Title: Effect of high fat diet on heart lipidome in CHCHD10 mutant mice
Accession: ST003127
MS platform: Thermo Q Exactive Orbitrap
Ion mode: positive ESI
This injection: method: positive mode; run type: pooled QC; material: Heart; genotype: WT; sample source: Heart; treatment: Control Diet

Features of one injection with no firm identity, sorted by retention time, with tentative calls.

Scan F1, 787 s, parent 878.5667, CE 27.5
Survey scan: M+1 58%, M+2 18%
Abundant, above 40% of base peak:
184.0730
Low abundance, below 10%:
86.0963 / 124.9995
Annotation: Likely the lipid PC 44:12 (C52H80NO8P, [M+H]+). Estimated probability 0.86.

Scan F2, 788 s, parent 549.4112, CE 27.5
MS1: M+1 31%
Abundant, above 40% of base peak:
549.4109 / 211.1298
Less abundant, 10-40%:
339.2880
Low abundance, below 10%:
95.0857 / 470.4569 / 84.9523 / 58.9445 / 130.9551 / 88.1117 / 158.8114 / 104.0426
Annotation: Low-mass fragments fit 95.0857 C7H11+, 88.1117 C5H14N+. Candidate ion formulas, none certain: C31H58NaO6+ (score 0.09, explains 51%).

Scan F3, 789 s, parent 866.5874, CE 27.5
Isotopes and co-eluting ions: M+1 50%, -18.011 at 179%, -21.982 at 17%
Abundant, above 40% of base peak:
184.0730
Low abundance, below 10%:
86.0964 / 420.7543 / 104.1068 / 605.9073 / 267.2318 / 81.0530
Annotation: Tentatively the lipid PC 40:6;O2 (C48H84NO10P, [M+H]+). Estimated probability 0.68.

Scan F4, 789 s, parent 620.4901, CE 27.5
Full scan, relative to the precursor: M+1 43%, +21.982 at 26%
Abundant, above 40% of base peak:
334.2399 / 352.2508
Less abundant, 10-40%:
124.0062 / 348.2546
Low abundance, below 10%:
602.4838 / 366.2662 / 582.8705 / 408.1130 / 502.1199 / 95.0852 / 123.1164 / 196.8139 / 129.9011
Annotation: Fragments: 352.2508 C17H38NO4S+, 334.2399 C17H36NO3S+. Ion formula probably C34H70NO6S+. Estimated probability 0.66.
Ranked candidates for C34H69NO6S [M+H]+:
Sulfobacin A, CC(C)CCCCCCCCCCCC(O)CC(=O)NC(CS(=O)(=O)O)C(O)CCCCCCCCCCCC(C)C (30%)
CCCCCCCCCCCCCCCC(O)C(=O)NC(CS(=O)(=O)O)C(O)CCCCCCCCCCCCCC (18%)
other (52%)

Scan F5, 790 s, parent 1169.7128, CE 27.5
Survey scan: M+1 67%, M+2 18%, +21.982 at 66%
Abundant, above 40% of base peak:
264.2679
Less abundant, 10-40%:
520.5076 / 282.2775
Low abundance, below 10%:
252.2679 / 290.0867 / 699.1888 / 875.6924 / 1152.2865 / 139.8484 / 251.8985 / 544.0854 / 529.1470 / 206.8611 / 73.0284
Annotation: Main product ions: 264.2679 C18H34N+, 252.2679 C17H34N+. [M+H]+ of C57H104N2O22; a weak lead is CCCCCCCCCCCCCC=CC(O)C(COC1OC(CO)C(OC2OC(CO)C(O)C(OC3(C(=O)O)CC(O)C(NC(=O)CO)C(C(O)C(O)CO)O3)C2O)C(O)C1O)NC(=O)CCCCCCCCCCCCCCC or something close to it. Estimated probability 0.51.
Ranked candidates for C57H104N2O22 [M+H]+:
CCCCCCCCCCCCCC=CC(O)C(COC1OC(CO)C(OC2OC(CO)C(O)C(OC3(C(=O)O)CC(O)C(NC(=O)CO)C(C(O)C(O)CO)O3)C2O)C(O)C1O)NC(=O)CCCCCCCCCCCCCCC (16%)
other (84%)

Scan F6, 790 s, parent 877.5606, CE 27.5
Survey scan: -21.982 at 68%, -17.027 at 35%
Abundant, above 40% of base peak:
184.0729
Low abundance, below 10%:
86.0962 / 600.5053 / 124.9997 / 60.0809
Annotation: Composition C45H83NO13P+; not identified further. The selected precursor is its M+1 isotope peak. Estimated probability 0.92.

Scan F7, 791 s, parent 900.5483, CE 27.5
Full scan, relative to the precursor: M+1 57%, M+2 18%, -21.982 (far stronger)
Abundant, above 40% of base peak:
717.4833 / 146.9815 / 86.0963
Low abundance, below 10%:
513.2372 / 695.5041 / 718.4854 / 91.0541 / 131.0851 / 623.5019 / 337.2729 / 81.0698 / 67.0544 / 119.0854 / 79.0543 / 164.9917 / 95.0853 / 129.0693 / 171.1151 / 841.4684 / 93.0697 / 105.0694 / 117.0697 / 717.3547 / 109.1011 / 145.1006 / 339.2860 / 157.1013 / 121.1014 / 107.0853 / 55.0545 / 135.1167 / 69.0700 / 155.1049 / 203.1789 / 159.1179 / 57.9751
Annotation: Likely the lipid PC 44:12 (C52H80NO8P, [M+Na]+). Estimated probability 0.72.

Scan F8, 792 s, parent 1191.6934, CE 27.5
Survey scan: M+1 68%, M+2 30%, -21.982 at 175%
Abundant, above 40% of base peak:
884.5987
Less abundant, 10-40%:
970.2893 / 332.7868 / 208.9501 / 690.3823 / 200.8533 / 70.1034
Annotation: Ion formula probably C57H104N2NaO22+. Another ion of the same compound would help confirm this. Much of the strong signal is not assigned to this ion.

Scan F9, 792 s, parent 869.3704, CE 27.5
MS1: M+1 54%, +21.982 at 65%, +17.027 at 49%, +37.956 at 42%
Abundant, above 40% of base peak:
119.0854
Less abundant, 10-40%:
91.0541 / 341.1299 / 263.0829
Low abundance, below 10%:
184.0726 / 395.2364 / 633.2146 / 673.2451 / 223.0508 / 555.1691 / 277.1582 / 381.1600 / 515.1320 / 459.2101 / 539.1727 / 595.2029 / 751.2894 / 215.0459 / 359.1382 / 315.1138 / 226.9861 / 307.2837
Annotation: Assigned ions: 633.2146 C35H39O7P2+, 395.2364 C29H31O+, 341.1299 C20H22O3P+, 263.0829 C14H16O3P+, 119.0854 C9H11+, 91.0541 C7H7+. C53H59O7P2+; most likely C53H58O7P2 as [M+H]+. No structure assigned. Estimated probability 0.78.
Ranked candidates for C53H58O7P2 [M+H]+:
CC(C)(c1ccccc1)c1ccc(OP2OCC3(CO2)COP(=O)(Oc2ccc(C(C)(C)c4ccccc4)cc2C(C)(C)c2ccccc2)OC3)c(C(C)(C)c2ccccc2)c1 (in silico) (15%)
other (85%)

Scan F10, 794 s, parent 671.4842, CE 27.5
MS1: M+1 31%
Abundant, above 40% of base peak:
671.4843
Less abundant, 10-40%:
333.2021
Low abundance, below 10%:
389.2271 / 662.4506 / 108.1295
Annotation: Ion formula probably C39H68NaO7+.

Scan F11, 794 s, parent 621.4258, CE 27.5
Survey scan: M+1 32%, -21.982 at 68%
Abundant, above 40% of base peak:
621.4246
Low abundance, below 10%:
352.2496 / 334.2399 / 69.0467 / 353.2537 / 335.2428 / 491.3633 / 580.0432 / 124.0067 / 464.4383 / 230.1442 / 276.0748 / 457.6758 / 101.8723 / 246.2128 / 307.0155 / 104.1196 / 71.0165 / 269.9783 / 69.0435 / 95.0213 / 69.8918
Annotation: Ion formula probably C33H62N2NaO5S+. Another ion of the same compound would help confirm this.

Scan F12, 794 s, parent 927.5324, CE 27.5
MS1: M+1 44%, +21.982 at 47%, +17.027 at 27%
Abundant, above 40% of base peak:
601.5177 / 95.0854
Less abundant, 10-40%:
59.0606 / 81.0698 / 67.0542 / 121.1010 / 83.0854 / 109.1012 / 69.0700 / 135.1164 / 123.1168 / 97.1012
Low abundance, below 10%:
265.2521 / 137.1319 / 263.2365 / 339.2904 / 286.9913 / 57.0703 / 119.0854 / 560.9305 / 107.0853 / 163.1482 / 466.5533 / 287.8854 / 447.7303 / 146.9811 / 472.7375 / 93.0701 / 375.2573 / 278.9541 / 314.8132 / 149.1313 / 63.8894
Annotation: Low-mass fragments fit 121.1010 C9H13+, 95.0854 C7H11+, 81.0698 C6H9+, 67.0542 C5H7+, 59.0606 C2H7N2+.

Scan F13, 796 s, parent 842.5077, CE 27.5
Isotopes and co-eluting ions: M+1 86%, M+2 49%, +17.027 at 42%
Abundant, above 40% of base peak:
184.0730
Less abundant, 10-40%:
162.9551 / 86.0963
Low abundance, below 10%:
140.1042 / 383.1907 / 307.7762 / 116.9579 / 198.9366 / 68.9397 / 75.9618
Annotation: Likely the lipid PC 38:7 (C46H78NO8P, [M+K]+). Another ion of the same compound would help confirm this. Estimated probability 0.82.

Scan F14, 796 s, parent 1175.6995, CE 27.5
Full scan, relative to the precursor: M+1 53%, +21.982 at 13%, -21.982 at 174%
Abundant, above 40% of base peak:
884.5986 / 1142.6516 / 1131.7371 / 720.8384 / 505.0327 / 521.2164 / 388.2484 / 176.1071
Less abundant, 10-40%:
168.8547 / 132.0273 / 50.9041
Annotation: [M+Na]+ of C57H104N2O21; a weak lead is GM3 d18:1/16:0, CCCCCCCCCCCCCC=CC(O)C(COC1OC(CO)C(OC2OC(CO)C(O)C(OC3(C(=O)O)CC(O)C(NC(C)=O)C(C(O)C(O)CO)O3)C2O)C(O)C1O)NC(=O)CCCCCCCCCCCCCCC or something close to it. Another ion of the same compound would help confirm this. Estimated probability 0.61.

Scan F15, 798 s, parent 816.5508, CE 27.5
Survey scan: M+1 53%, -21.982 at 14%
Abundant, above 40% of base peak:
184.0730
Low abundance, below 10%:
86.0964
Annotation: Ion formula probably C47H79NO8P+.
